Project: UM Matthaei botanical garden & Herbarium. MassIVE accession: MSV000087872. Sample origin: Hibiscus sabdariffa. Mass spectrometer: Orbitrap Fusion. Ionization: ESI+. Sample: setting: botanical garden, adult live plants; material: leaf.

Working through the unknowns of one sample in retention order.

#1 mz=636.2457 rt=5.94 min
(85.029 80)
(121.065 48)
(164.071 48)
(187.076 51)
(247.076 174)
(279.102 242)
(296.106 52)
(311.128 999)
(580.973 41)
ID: Ion formula probably C34H38NO11+. Another ion of the same compound would help confirm this. (p = 0.64).
Annotated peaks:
85.029 C4H5O2+
121.065 C8H9O+
164.071 C9H10NO2+
187.076 C12H11O2+
247.076 C17H11O2+
279.102 C18H15O3+
296.106 C21H14NO+
311.128 C19H19O4+

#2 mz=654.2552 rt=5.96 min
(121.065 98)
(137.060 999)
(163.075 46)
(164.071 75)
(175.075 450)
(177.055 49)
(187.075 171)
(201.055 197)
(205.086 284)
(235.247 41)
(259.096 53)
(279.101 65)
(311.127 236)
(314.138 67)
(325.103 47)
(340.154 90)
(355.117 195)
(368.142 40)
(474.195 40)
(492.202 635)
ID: Ion formula probably C34H40NO12+. (p = 0.75).
Annotated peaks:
121.065 C8H9O+
137.060 C8H9O2+
163.075 C10H11O2+
164.071 C9H10NO2+
175.075 C11H11O2+
177.055 C10H9O3+
187.075 C12H11O2+
201.055 C12H9O3+
205.086 C12H13O3+
259.096 C15H15O4+
279.101 C18H15O3+
311.127 C19H19O4+
314.138 C18H20NO4+
340.154 C20H22NO4+
355.117 C20H19O6+
492.202 C28H30NO7+ (C6H10O5 lost)

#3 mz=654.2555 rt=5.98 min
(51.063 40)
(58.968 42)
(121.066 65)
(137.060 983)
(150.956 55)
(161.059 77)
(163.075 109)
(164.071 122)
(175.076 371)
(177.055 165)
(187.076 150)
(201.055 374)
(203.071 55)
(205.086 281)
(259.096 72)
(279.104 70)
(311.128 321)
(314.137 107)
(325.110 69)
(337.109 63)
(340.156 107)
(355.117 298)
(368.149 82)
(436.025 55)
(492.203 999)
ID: Ion formula probably C34H40NO12+. (p = 0.75).
Annotated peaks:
121.066 C8H9O+
137.060 C8H9O2+
161.059 C10H9O2+
163.075 C10H11O2+
164.071 C9H10NO2+
175.076 C11H11O2+
177.055 C10H9O3+
187.076 C12H11O2+
201.055 C12H9O3+
203.071 C12H11O3+
205.086 C12H13O3+
259.096 C15H15O4+
311.128 C19H19O4+
314.137 C15H22O7+•
340.156 C20H22NO4+
355.117 C20H19O6+
368.149 C21H22NO5+
492.203 C28H30NO7+ (C6H10O5 lost)

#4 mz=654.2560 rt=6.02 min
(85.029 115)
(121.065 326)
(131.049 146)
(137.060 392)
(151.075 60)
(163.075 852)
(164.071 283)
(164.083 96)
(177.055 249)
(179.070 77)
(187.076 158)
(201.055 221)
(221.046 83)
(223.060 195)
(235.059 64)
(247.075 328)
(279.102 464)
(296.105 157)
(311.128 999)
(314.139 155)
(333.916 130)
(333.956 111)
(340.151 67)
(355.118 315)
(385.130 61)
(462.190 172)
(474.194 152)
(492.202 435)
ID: Ion formula probably C34H40NO12+. A better scan would help confirm this. (p = 0.74).
Annotated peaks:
85.029 C4H5O2+
121.065 C8H9O+
131.049 C9H7O+
137.060 C8H9O2+
151.075 C9H11O2+
163.075 C10H11O2+
164.071 C9H10NO2+
177.055 C10H9O3+
179.070 C10H11O3+
187.076 C12H11O2+
201.055 C12H9O3+
223.060 C11H11O5+
235.059 C12H11O5+
247.075 C17H11O2+
279.102 C18H15O3+
296.105 C18H16O4+•
311.128 C19H19O4+
314.139 C18H20NO4+
355.118 C20H19O6+
385.130 C21H21O7+
462.190 C27H28NO6+ (C7H12O6 lost)
492.202 C28H30NO7+ (C6H10O5 lost)

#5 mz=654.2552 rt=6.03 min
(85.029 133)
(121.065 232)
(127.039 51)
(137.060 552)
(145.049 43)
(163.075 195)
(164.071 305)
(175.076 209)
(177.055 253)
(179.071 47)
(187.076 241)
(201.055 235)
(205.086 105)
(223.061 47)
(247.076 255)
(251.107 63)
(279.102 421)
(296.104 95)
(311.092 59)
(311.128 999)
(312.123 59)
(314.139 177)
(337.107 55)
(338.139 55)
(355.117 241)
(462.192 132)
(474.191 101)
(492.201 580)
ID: Ion formula probably C34H40NO12+. A better scan would help confirm this. (p = 0.74).
Annotated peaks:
85.029 C4H5O2+
121.065 C8H9O+
127.039 C6H7O3+
137.060 C8H9O2+
145.049 C6H9O4+
163.075 C10H11O2+
164.071 C9H10NO2+
175.076 C11H11O2+
177.055 C10H9O3+
179.071 C10H11O3+
187.076 C12H11O2+
201.055 C12H9O3+
205.086 C12H13O3+
223.061 C11H11O5+
247.076 C17H11O2+
251.107 C17H15O2+
279.102 C18H15O3+
311.092 C18H15O5+
311.128 C19H19O4+
312.123 C18H18NO4+
314.139 C18H20NO4+
337.107 C20H17O5+
338.139 C20H20NO4+
355.117 C20H19O6+
462.192 C27H28NO6+ (C7H12O6 lost)
474.191 C28H28NO6+ (C6H12O6 lost)
492.201 C28H30NO7+ (C6H10O5 lost)

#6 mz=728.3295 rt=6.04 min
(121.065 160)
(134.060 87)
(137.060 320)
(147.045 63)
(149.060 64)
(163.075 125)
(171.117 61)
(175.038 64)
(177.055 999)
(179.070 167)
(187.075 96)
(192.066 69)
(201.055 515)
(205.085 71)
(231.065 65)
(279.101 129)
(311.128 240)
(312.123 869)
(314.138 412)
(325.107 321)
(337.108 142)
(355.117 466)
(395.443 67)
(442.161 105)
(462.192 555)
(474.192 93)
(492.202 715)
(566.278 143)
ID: Neutral losses: C6H10O5 to 566.278. Low-mass fragments fit 171.117 C13H15+, 121.065 C8H9O+. Tentative formulas, best first: C38H50NO13+ 0.19. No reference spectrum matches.

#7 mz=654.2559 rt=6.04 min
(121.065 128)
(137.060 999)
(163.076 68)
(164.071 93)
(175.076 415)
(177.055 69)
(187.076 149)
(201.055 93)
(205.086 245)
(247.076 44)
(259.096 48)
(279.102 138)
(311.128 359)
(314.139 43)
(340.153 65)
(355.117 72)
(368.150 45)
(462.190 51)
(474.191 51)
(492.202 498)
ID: Ion formula probably C34H40NO12+. (p = 0.75).
Annotated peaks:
121.065 C8H9O+
137.060 C8H9O2+
163.076 C10H11O2+
164.071 C9H10NO2+
175.076 C11H11O2+
177.055 C10H9O3+
187.076 C12H11O2+
201.055 C12H9O3+
205.086 C12H13O3+
247.076 C17H11O2+
259.096 C15H15O4+
279.102 C18H15O3+
311.128 C19H19O4+
314.139 C18H20NO4+
340.153 C20H22NO4+
355.117 C20H19O6+
368.150 C21H22NO5+
462.190 C27H28NO6+ (C7H12O6 lost)
474.191 C28H28NO6+ (C6H12O6 lost)
492.202 C28H30NO7+ (C6H10O5 lost)

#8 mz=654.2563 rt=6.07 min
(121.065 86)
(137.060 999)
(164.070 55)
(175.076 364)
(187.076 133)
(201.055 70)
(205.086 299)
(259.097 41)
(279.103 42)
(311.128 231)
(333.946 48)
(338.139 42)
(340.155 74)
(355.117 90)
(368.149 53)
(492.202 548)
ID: Ion formula probably C34H40NO12+. (p = 0.75).
Annotated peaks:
121.065 C8H9O+
137.060 C8H9O2+
164.070 C9H10NO2+
175.076 C11H11O2+
187.076 C12H11O2+
201.055 C12H9O3+
205.086 C12H13O3+
259.097 C15H15O4+
311.128 C19H19O4+
338.139 C20H20NO4+
340.155 C20H22NO4+
355.117 C20H19O6+
368.149 C21H22NO5+
492.202 C28H30NO7+ (C6H10O5 lost)

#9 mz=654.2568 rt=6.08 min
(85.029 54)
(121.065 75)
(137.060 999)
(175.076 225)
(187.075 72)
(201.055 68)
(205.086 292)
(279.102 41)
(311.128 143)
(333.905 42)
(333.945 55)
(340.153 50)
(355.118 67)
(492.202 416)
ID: Ion formula probably C34H40NO12+. (p = 0.75).
Annotated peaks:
85.029 C4H5O2+
121.065 C8H9O+
137.060 C8H9O2+
175.076 C11H11O2+
187.075 C12H11O2+
201.055 C12H9O3+
205.086 C12H13O3+
279.102 C18H15O3+
311.128 C19H19O4+
340.153 C20H22NO4+
355.118 C20H19O6+
492.202 C28H30NO7+ (C6H10O5 lost)

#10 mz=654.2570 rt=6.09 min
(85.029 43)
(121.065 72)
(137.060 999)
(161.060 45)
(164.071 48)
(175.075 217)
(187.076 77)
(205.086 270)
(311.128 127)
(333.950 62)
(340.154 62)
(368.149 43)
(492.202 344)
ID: Ion formula probably C34H40NO12+. (p = 0.75).
Annotated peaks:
85.029 C4H5O2+
121.065 C8H9O+
137.060 C8H9O2+
161.060 C10H9O2+
164.071 C9H10NO2+
175.075 C11H11O2+
187.076 C12H11O2+
205.086 C12H13O3+
311.128 C19H19O4+
340.154 C20H22NO4+
368.149 C21H22NO5+
492.202 C28H30NO7+ (C6H10O5 lost)

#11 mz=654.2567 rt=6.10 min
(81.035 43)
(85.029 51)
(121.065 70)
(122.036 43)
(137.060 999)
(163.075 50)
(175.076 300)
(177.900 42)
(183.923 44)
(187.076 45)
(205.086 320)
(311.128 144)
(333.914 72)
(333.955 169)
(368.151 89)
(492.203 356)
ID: Ion formula probably C34H40NO12+. (p = 0.75).
Annotated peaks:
85.029 C4H5O2+
121.065 C8H9O+
137.060 C8H9O2+
163.075 C10H11O2+
175.076 C11H11O2+
187.076 C12H11O2+
205.086 C12H13O3+
311.128 C19H19O4+
368.151 C21H22NO5+
492.203 C28H30NO7+ (C6H10O5 lost)

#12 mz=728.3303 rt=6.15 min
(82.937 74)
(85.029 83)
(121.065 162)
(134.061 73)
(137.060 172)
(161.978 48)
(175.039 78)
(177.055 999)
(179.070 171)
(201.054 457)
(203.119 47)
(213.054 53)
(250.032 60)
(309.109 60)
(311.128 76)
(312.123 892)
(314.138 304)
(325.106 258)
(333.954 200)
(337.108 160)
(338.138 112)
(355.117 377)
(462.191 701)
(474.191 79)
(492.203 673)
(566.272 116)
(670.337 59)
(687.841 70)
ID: Low-mass fragments fit 121.065 C8H9O+, 85.029 C4H5O2+. Formula: undetermined. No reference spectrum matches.

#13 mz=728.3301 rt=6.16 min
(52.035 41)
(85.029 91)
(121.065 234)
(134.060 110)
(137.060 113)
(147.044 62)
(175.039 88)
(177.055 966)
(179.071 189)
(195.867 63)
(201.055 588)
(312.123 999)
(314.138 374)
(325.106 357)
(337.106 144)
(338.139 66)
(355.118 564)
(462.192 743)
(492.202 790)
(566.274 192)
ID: Low-mass fragments fit 121.065 C8H9O+. Tentative formulas, best first: C38H50NO13+ 0.14. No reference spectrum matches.

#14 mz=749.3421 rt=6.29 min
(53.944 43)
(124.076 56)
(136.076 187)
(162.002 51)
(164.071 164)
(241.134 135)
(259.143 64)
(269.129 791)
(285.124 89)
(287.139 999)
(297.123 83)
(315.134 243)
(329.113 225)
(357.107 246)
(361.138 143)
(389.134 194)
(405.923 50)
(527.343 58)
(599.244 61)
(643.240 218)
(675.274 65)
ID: Low-mass fragments fit 136.076 C8H10NO+, 124.076 C7H10NO+. Often a marker: 136.076 (tyrosine immonium); isomers are possible. Formula: undetermined. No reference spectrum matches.

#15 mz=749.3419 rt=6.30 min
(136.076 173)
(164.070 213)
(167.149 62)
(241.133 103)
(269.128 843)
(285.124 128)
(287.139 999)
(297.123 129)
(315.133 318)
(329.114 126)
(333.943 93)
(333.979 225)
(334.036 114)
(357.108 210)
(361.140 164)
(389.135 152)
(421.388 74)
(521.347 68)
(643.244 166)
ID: Formula: undetermined. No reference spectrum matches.

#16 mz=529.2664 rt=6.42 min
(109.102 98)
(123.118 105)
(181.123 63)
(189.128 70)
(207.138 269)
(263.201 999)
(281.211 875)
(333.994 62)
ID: Ion formula probably C26H41O11+. A better scan would help confirm this. (p = 0.59).
Annotated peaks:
109.102 C8H13+
123.118 C9H15+
181.123 C11H17O2+
189.128 C13H17O+
207.138 C13H19O2+
263.201 C17H27O2+
281.211 C17H29O3+

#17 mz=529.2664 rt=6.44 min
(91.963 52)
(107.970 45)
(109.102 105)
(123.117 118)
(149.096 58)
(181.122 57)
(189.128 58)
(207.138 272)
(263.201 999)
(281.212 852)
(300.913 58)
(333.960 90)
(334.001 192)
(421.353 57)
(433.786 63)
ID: Ion formula probably C26H41O11+. A better scan would help confirm this. (p = 0.56).
Annotated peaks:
109.102 C8H13+
123.117 C9H15+
149.096 C10H13O+
181.122 C11H17O2+
189.128 C13H17O+
207.138 C13H19O2+
263.201 C17H27O2+
281.212 C17H29O3+

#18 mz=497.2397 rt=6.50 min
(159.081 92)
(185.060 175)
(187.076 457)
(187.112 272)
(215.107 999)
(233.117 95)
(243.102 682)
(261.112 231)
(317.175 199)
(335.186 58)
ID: Ion formula probably C25H37O10+. (p = 0.58).
Annotated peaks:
159.081 C11H11O+
185.060 C12H9O2+
187.076 C12H11O2+
187.112 C13H15O+
215.107 C14H15O2+
233.117 C14H17O3+
243.102 C15H15O3+
261.112 C15H17O4+
317.175 C19H25O4+ (C6H12O6 lost)
335.186 C19H27O5+ (C6H10O5 lost)

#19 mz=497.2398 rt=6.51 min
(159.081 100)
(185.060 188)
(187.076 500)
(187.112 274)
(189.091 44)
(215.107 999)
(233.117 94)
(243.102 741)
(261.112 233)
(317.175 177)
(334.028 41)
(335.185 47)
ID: Ion formula probably C25H37O10+. (p = 0.58).
Annotated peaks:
159.081 C11H11O+
185.060 C12H9O2+
187.076 C12H11O2+
187.112 C13H15O+
189.091 C12H13O2+
215.107 C14H15O2+
233.117 C14H17O3+
243.102 C15H15O3+
261.112 C15H17O4+
317.175 C19H25O4+ (C6H12O6 lost)
335.185 C19H27O5+ (C6H10O5 lost)
